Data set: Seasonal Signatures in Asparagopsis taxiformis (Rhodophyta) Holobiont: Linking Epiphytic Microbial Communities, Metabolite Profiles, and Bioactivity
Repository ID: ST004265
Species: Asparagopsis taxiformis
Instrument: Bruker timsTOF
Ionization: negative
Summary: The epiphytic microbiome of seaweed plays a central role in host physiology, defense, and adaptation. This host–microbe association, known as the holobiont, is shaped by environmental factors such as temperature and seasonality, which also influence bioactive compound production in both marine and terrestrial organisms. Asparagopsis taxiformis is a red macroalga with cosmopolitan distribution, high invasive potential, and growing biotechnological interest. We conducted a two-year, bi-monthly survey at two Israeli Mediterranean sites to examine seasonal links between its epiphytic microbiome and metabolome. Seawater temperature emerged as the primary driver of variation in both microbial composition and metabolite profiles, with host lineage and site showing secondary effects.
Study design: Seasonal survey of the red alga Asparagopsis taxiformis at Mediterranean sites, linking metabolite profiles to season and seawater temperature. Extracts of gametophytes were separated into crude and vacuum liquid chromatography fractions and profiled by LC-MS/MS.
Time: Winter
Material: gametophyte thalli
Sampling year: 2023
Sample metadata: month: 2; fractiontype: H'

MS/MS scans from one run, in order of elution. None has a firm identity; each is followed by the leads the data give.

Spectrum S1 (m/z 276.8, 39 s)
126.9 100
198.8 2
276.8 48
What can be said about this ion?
Likely inorganic or metal-containing ion. A better scan would help confirm this.

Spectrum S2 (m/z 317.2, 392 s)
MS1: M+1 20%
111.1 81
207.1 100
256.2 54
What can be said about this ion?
The ion is C20H29O3-. A better scan would help confirm this.

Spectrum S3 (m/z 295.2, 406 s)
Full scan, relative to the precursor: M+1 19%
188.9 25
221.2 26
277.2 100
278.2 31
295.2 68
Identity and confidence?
The ion is C18H31O3-. A better scan would help confirm this.

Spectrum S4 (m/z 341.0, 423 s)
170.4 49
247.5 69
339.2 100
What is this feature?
Likely multiply charged ion. Another ion of the same compound would help confirm this. The spectrum may be mixed.

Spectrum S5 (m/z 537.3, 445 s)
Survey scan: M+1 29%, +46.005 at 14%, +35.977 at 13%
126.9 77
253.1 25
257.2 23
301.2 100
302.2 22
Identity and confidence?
Tentative composition C29H45O9-. A better scan would help confirm this.

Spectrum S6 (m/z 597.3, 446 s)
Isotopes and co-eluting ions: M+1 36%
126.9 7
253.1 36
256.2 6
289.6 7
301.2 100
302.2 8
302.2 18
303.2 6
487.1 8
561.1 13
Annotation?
Tentative composition C31H49O11-. Another ion of the same compound would help confirm this.

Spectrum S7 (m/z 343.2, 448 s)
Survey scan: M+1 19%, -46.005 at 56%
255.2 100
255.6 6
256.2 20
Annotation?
The ion is C19H35O5-. Another ion of the same compound would help confirm this.

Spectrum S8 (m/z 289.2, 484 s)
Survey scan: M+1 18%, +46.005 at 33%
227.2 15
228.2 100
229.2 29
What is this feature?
Tentative composition C19H29O2-. Another ion of the same compound would help confirm this.

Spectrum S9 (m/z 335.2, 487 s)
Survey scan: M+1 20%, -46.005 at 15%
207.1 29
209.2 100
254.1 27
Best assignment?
The ion is C20H31O4-. Another ion of the same compound would help confirm this.

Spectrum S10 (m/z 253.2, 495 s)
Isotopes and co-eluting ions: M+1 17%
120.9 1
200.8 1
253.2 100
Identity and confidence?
The ion is C16H29O2-. A better scan would help confirm this.

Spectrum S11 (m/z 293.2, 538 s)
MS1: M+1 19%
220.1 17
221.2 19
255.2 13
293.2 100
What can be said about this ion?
Tentative composition C19H33O2-. May be an in-source fragment.

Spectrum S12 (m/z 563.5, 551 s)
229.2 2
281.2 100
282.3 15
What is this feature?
The ion is C36H67O4-. Another ion of the same compound would help confirm this. The spectrum may be mixed.

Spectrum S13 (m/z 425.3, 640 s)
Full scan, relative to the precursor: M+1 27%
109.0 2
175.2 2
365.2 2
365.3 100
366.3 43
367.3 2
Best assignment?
Tentative composition C28H41O3-. A better scan would help confirm this.
